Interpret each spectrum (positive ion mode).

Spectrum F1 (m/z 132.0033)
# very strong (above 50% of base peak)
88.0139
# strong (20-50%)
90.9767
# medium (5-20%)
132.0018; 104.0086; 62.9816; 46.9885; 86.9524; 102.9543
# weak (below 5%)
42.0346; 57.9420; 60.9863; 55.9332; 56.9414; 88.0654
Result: Likely inorganic or metal-containing ion. A better scan would help confirm this. Confidence 0.78. RT 28 s.

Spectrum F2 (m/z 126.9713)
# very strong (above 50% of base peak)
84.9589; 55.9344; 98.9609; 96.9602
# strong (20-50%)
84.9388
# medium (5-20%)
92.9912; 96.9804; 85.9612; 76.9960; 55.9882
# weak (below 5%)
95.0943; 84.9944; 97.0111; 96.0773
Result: Likely inorganic or metal-containing ion. Confidence 0.80. RT 14 s.

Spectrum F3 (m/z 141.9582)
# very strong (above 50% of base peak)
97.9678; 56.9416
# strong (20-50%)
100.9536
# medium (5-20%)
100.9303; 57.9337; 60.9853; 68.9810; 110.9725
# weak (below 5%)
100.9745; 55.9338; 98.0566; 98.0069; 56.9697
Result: Likely inorganic or metal-containing ion. Confidence 0.80. RT 23 s.

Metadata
Organism or sample type: Aspergillus section Flavi
Acquired on: Agilent Quadrupole Time-of-Flight LC/MS
Study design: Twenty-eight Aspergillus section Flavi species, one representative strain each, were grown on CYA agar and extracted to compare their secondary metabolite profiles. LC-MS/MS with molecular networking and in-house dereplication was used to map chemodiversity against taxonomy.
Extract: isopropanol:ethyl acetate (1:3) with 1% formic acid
Material: agar culture plugs
Time: 7 days
Medium: Czapek yeast agar (CYA)
Study: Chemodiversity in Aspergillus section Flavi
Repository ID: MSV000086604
